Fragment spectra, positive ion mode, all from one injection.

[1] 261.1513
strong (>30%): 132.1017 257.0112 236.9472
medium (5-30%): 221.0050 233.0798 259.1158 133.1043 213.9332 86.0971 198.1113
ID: Unknown. tR 1.6 min.

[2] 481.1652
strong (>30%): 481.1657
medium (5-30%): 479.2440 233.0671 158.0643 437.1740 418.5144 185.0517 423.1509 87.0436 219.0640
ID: Losses from the precursor: CO2 to 437.1740. Small ions: 87.0436 C4H7O2+. tR 2.7 min.

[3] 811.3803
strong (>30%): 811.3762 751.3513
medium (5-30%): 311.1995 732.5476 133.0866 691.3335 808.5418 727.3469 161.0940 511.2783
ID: Unknown. tR 5.7 min.

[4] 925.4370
strong (>30%): 925.4428 [precursor]
medium (5-30%): 867.4224 922.9994 865.4239 [C44H65O17+ loss of H5NaO2] 921.9927 625.3311 [C34H50NaO9+] 745.3669 [C36H57O16+] 221.1353 685.3542 [C36H54NaO11+] 867.3902
ID: Best ion formula, uncertain: C44H70NaO19+. A better scan would help confirm this. (p = 0.86). tR 6.0 min.

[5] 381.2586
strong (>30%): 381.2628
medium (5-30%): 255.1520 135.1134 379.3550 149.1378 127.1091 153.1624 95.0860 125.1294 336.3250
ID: Best ion formula, uncertain: C20H38NaO5+. This ion alone may not settle the call. tR 7.5 min.

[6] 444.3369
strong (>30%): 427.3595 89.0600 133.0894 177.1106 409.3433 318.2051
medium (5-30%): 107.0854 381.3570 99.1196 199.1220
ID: Small ions: 107.0854 C8H11+, 89.0600 C4H9O2+. Possible markers: 89.0600 (polyethylene glycol unit). tR 8.3 min.

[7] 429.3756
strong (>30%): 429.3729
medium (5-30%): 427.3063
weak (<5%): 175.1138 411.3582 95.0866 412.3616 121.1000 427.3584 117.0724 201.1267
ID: Best ion formula, uncertain: C29H49O2+. A better scan would help confirm this. tR 8.5 min.

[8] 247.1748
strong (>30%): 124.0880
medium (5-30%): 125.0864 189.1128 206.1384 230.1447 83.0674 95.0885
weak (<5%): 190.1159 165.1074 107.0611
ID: Ranked ion formulas (unconfirmed): C10H23N4O3+, score 0.26. tR 9.9 min.

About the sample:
Organism or sample type: Homo sapiens
MS platform: maXis
Study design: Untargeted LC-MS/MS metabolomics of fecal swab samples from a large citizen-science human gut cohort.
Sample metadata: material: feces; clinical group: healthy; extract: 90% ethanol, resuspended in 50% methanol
Project: AmericanGut3K dataset
Repository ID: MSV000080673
